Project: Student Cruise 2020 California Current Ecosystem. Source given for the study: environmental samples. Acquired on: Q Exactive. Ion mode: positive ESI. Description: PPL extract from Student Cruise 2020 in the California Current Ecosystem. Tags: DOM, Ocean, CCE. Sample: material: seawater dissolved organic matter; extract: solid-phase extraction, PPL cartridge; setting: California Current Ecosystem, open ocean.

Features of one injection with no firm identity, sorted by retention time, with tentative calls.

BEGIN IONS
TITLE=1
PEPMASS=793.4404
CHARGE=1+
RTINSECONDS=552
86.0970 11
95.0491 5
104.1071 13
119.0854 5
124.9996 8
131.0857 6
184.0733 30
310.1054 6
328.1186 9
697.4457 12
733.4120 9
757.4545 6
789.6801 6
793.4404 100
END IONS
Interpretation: By mass alone: 131.0857 C10H11+, 119.0854 C9H11+, 104.1071 C5H14NO+, 95.0491 C6H7O+, 86.0970 C5H12N+. Commonly read as 104.1071 (choline), though other structures fit. No formula scored well. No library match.

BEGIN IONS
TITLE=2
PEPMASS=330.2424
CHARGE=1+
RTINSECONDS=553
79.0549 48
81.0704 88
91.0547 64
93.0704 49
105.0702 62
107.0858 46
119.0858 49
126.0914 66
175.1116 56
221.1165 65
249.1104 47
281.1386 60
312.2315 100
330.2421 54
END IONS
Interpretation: Ion C21H32NO2+, likely [M+H]+ of C21H31NO2; structure open.
Peak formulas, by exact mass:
- 79.0549 = C6H7+
- 81.0704 = C6H9+
- 91.0547 = C7H7+
- 93.0704 = C7H9+
- 105.0702 = C8H9+
- 107.0858 = C8H11+
- 119.0858 = C9H11+
- 126.0914 = C7H12NO+
- 175.1116 = C12H15O+
- 330.2421 = C21H32NO2+ (precursor)

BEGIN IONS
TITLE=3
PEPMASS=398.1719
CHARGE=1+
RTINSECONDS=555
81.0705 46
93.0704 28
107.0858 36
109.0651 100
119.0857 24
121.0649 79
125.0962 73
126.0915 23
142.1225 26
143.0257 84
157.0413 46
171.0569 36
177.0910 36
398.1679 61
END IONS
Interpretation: By mass alone: 126.0915 C7H12NO+, 125.0962 C8H13O+, 121.0649 C8H9O+, 119.0857 C9H11+, 109.0651 C7H9O+, 107.0858 C8H11+, 93.0704 C7H9+, 81.0705 C6H9+. No formula scored well. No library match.

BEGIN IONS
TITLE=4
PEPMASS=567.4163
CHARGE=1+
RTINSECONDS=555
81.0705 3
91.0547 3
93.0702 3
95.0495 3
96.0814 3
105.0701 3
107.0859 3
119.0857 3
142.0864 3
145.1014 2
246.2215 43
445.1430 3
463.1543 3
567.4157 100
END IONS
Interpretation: By mass alone: 145.1014 C11H13+, 142.0864 C7H12NO2+, 119.0857 C9H11+, 107.0859 C8H11+, 105.0701 C8H9+, 96.0814 C6H10N+, 95.0495 C6H7O+, 93.0702 C7H9+, 91.0547 C7H7+, 81.0705 C6H9+. No formula scored well. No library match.

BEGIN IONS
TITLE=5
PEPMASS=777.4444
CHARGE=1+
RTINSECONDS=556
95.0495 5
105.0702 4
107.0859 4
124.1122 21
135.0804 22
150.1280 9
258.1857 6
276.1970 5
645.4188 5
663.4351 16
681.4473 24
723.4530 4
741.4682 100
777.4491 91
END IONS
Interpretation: By mass alone: 150.1280 C10H16N+, 135.0804 C9H11O+, 124.1122 C8H14N+. No formula scored well. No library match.

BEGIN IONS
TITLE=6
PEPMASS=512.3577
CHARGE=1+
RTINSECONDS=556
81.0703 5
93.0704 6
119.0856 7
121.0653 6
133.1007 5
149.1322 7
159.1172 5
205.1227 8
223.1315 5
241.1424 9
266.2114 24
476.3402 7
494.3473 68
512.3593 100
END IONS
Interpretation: Ion C28H50NO7+, likely [M+H]+ of C28H49NO7; structure open.

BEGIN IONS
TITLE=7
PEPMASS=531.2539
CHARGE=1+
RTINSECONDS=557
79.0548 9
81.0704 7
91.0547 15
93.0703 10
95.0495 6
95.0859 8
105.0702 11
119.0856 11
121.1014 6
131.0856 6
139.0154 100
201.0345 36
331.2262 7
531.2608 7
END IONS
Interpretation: By mass alone: 131.0856 C10H11+, 121.1014 C9H13+, 119.0856 C9H11+, 105.0702 C8H9+, 95.0859 C7H11+, 95.0495 C6H7O+, 93.0703 C7H9+, 91.0547 C7H7+, 81.0704 C6H9+, 79.0548 C6H7+. No formula scored well. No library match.

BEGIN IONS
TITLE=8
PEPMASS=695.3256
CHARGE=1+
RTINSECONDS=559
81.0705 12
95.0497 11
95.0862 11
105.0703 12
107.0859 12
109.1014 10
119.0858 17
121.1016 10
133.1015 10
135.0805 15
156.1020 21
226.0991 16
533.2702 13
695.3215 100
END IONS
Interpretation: By mass alone: 156.1020 C8H14NO2+, 135.0805 C9H11O+, 133.1015 C10H13+, 121.1016 C9H13+, 119.0858 C9H11+, 109.1014 C8H13+, 107.0859 C8H11+, 105.0703 C8H9+, 95.0862 C7H11+, 95.0497 C6H7O+, 81.0705 C6H9+. No formula scored well. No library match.

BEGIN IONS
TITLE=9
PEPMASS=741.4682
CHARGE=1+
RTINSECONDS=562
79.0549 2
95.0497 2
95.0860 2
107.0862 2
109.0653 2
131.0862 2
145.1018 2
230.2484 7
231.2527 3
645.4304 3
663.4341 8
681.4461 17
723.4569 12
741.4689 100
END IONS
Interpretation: Best ion formula, uncertain: C42H65N2O9+.

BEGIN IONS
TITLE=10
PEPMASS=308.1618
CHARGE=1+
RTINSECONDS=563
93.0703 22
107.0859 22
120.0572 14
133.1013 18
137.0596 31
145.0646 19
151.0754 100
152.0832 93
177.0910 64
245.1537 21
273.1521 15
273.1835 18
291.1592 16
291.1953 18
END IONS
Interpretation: By mass alone: 133.1013 C10H13+, 107.0859 C8H11+, 93.0703 C7H9+. No formula scored well. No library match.

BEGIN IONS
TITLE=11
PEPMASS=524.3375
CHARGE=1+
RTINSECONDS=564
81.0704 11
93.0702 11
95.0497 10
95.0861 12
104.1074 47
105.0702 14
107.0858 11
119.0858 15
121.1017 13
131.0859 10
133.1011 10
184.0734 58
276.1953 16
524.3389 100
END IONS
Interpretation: Formula candidates: C32H46NO5+ (95% of fragment height). Under C32H46NO5+: peaks explained: 133.1011 C10H13+, 131.0859 C10H11+, 121.1017 C9H13+, 119.0858 C9H11+, 107.0858 C8H11+, 105.0702 C8H9+, 104.1074 C5H14NO+, 95.0861 C7H11+, 95.0497 C6H7O+, 93.0702 C7H9+, 81.0704 C6H9+. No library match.

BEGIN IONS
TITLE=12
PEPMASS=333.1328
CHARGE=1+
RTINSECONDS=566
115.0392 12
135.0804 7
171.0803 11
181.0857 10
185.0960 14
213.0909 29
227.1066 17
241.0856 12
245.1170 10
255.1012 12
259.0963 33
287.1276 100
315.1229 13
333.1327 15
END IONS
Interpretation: Ion C18H21O6+, likely [M+H]+ of C18H20O6; structure open.
Peak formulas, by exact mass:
- 115.0392 = C5H7O3+
- 135.0804 = C9H11O+
- 171.0803 = C12H11O+
- 181.0857 = C10H13O3+
- 185.0960 = C13H13O+
- 213.0909 = C14H13O2+
- 227.1066 = C15H15O2+
- 241.0856 = C15H13O3+ loss of C3H8O3
- 245.1170 = C15H17O3+ loss of C3H4O3
- 259.0963 = C15H15O4+ loss of C3H6O2
- 315.1229 = C18H19O5+ loss of H2O
- 333.1327 = C18H21O6+ (precursor)

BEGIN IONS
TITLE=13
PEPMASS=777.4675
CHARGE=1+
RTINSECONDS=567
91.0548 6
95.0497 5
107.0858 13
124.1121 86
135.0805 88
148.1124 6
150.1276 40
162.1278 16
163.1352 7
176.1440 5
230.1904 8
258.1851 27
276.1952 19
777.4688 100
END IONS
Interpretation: By mass alone: 162.1278 C11H16N+, 148.1124 C10H14N+, 135.0805 C9H11O+, 124.1121 C8H14N+, 107.0858 C8H11+, 95.0497 C6H7O+, 91.0548 C7H7+. No formula scored well. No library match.

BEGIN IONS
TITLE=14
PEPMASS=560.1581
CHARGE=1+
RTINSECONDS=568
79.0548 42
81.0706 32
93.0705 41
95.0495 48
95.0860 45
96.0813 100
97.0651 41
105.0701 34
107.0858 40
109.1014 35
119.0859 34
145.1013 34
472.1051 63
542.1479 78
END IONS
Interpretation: By mass alone: 145.1013 C11H13+, 119.0859 C9H11+, 109.1014 C8H13+, 107.0858 C8H11+, 105.0701 C8H9+, 97.0651 C6H9O+, 96.0813 C6H10N+, 95.0860 C7H11+, 95.0495 C6H7O+, 93.0705 C7H9+, 81.0706 C6H9+, 79.0548 C6H7+. No formula scored well. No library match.

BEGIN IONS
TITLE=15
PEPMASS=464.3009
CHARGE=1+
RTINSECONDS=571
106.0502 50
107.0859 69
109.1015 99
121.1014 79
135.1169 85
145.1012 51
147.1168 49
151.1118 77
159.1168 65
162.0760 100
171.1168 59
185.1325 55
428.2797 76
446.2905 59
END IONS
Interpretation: Ion C26H42NO6+, likely [M+H]+ of C26H41NO6; structure open.
Peak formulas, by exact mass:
- 106.0502 = C3H8NO3+
- 107.0859 = C8H11+
- 109.1015 = C8H13+
- 121.1014 = C9H13+
- 135.1169 = C10H15+
- 145.1012 = C11H13+
- 147.1168 = C11H15+
- 151.1118 = C10H15O+
- 159.1168 = C12H15+
- 162.0760 = C6H12NO4+
- 171.1168 = C13H15+
- 185.1325 = C14H17+
- 428.2797 = C26H38NO4+ loss of 2 H2O
- 446.2905 = C26H40NO5+ loss of H2O

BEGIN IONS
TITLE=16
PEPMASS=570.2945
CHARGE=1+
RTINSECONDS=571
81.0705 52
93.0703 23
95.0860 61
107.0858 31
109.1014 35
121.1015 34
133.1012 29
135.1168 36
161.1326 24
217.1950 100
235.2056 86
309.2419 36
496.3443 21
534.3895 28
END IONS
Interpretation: Ion C25H48NO11S+, likely [M+NH4]+ of C25H44O11S; structure open.
Peak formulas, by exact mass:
- 81.0705 = C6H9+
- 93.0703 = C7H9+
- 95.0860 = C7H11+
- 107.0858 = C8H11+
- 109.1014 = C8H13+
- 121.1015 = C9H13+
- 133.1012 = C10H13+
- 135.1168 = C10H15+
- 161.1326 = C12H17+
- 217.1950 = C16H25+
- 235.2056 = C16H27O+

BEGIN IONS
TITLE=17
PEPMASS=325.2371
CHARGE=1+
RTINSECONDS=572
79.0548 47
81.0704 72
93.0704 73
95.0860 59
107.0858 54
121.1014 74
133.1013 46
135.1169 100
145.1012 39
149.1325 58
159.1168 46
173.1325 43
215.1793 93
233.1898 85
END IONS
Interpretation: Probably MG 16:3, C19H32O4, as [M+H]+.
Peak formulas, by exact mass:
- 79.0548 = C6H7+
- 81.0704 = C6H9+
- 93.0704 = C7H9+
- 95.0860 = C7H11+
- 107.0858 = C8H11+
- 121.1014 = C9H13+
- 133.1013 = C10H13+
- 135.1169 = C10H15+
- 145.1012 = C11H13+
- 149.1325 = C11H17+
- 159.1168 = C12H15+
- 173.1325 = C13H17+
- 215.1793 = C16H23+
- 233.1898 = C16H25O+ loss of C3H8O3

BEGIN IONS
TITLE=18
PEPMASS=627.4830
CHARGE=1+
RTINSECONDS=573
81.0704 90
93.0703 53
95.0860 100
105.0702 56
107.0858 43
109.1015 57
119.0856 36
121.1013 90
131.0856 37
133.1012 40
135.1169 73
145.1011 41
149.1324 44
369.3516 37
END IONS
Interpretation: Ion C36H67O8+, likely [M+H]+ of C36H66O8; structure open.
Peak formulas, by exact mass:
- 81.0704 = C6H9+
- 93.0703 = C7H9+
- 95.0860 = C7H11+
- 105.0702 = C8H9+
- 107.0858 = C8H11+
- 109.1015 = C8H13+
- 119.0856 = C9H11+
- 121.1013 = C9H13+
- 131.0856 = C10H11+
- 133.1012 = C10H13+
- 135.1169 = C10H15+
- 145.1011 = C11H13+
- 149.1324 = C11H17+

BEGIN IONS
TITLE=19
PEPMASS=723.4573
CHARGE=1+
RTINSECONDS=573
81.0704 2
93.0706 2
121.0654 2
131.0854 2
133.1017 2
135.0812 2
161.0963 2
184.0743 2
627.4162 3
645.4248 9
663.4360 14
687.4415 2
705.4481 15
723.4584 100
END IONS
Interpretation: Best ion formula, uncertain: C42H63N2O8+.
Peak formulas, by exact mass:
- 81.0704 = C6H9+
- 93.0706 = C7H9+
- 121.0654 = C8H9O+
- 131.0854 = C10H11+
- 133.1017 = C10H13+
- 135.0812 = C9H11O+
- 161.0963 = C11H13O+
- 184.0743 = C9H12O4+•
- 627.4162 = C40H55N2O4+ loss of C2H8O4
- 645.4248 = C37H59NO8+•
- 705.4481 = C42H61N2O7+ loss of H2O
- 723.4584 = C42H63N2O8+ (precursor)

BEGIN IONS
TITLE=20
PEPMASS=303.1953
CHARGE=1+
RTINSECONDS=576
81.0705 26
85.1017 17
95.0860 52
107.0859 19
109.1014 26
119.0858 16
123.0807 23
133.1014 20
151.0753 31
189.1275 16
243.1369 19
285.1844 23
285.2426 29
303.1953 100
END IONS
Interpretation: By mass alone: 133.1014 C10H13+, 123.0807 C8H11O+, 119.0858 C9H11+, 109.1014 C8H13+, 107.0859 C8H11+, 95.0860 C7H11+, 85.1017 C6H13+, 81.0705 C6H9+. No formula scored well. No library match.

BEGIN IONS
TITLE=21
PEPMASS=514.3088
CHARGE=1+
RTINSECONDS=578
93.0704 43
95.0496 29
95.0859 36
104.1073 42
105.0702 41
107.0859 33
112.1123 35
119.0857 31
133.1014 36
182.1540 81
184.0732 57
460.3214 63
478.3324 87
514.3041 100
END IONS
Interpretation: By mass alone: 133.1014 C10H13+, 119.0857 C9H11+, 112.1123 C7H14N+, 107.0859 C8H11+, 105.0702 C8H9+, 104.1073 C5H14NO+, 95.0859 C7H11+, 95.0496 C6H7O+, 93.0704 C7H9+. Commonly read as 104.1073 (choline), though other structures fit. No formula scored well. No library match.

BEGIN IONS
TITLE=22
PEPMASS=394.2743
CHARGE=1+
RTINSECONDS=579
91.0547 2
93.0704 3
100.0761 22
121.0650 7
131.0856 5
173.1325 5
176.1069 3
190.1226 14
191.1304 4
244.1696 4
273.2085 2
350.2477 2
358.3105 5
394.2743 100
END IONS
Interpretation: By mass alone: 173.1325 C13H17+, 131.0856 C10H11+, 121.0650 C8H9O+, 100.0761 C5H10NO+, 93.0704 C7H9+, 91.0547 C7H7+. No formula scored well. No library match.

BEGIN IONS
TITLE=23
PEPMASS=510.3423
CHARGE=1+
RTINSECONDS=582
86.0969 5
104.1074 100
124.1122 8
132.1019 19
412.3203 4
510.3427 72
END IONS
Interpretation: [M+H]+ of C28H47NO7; probably LDGCC 18:4, CCC=CCC=CCC=CCC=CCCCCC(=O)OCC(O)COC(OCC[N+](C)(C)C)C(=O)[O-] or a near isomer. Class: Fatty Acyls.
Peak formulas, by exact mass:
- 86.0969 = C5H12N+
- 104.1074 = C5H14NO+
- 124.1122 = C8H14N+
- 132.1019 = C6H14NO2+
- 510.3427 = C28H48NO7+ (precursor)
Possible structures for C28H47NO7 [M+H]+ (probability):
- 76% LDGCC 18:4, CCC=CCC=CCC=CCC=CCCCCC(=O)OCC(O)COC(OCC[N+](C)(C)C)C(=O)[O-]
- 24% something else

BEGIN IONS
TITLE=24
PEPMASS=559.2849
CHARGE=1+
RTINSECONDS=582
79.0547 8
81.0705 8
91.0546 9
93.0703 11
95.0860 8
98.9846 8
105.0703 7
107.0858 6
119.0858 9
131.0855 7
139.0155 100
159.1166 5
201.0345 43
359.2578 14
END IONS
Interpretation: Best ion formula, uncertain: C28H48O7PS+.
Peak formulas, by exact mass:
- 79.0547 = C6H7+
- 81.0705 = C6H9+
- 91.0546 = C7H7+
- 93.0703 = C7H9+
- 95.0860 = C7H11+
- 98.9846 = H4O4P+
- 105.0703 = C8H9+
- 107.0858 = C8H11+
- 119.0858 = C9H11+
- 131.0855 = C10H11+
- 139.0155 = C3H8O4P+
- 159.1166 = C12H15+

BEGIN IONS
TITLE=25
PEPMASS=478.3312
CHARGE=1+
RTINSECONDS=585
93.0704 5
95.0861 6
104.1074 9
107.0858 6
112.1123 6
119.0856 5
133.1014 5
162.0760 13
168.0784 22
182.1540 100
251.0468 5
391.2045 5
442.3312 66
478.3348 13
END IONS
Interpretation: By mass alone: 133.1014 C10H13+, 119.0856 C9H11+, 112.1123 C7H14N+, 107.0858 C8H11+, 104.1074 C5H14NO+, 95.0861 C7H11+. No formula scored well. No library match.

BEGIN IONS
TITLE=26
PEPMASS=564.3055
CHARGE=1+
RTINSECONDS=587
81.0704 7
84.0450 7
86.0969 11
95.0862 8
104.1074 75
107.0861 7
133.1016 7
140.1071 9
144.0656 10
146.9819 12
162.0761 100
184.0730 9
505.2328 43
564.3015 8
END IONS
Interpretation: Probably LPC 20:5, C28H48NO7P, as [M+Na]+.
Peak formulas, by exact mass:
- 81.0704 = C6H9+
- 84.0450 = C4H6NO+
- 86.0969 = C5H12N+
- 95.0862 = C7H11+
- 104.1074 = C5H14NO+
- 107.0861 = C8H11+
- 133.1016 = C10H13+
- 140.1071 = C8H14NO+
- 144.0656 = C6H10NO3+
- 146.9819 = C2H5NaO4P+
- 162.0761 = C6H12NO4+
- 505.2328 = C25H39NaO7P+ loss of C3H9N
- 564.3015 = C28H48NNaO7P+ (precursor)

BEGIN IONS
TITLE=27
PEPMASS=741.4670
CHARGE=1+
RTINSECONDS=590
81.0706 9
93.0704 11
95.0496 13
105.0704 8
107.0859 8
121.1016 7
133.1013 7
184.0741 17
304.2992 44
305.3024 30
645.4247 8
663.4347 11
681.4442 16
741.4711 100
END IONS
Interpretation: By mass alone: 133.1013 C10H13+, 121.1016 C9H13+, 107.0859 C8H11+, 105.0704 C8H9+, 95.0496 C6H7O+, 93.0704 C7H9+, 81.0706 C6H9+. No formula scored well. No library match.

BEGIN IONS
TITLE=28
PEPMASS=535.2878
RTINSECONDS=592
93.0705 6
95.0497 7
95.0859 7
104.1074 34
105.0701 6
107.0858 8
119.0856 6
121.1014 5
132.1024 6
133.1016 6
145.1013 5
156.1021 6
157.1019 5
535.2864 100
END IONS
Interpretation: Ion C27H44NaO9+, likely [M+Na]+ of C27H44O9; structure open. Another ion of the same compound would help confirm this.
Peak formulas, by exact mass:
- 93.0705 = C7H9+
- 95.0497 = C6H7O+
- 95.0859 = C7H11+
- 105.0701 = C8H9+
- 107.0858 = C8H11+
- 119.0856 = C9H11+
- 121.1014 = C9H13+
- 133.1016 = C10H13+
- 145.1013 = C11H13+
- 157.1019 = C12H13+
- 535.2864 = C27H44NaO9+ (precursor)

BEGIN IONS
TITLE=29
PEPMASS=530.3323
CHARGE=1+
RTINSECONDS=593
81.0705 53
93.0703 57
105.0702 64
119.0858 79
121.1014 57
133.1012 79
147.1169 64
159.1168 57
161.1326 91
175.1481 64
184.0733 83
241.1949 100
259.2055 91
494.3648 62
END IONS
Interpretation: By mass alone: 161.1326 C12H17+, 159.1168 C12H15+, 147.1169 C11H15+, 133.1012 C10H13+, 121.1014 C9H13+, 119.0858 C9H11+, 105.0702 C8H9+, 93.0703 C7H9+, 81.0705 C6H9+. No formula scored well. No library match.
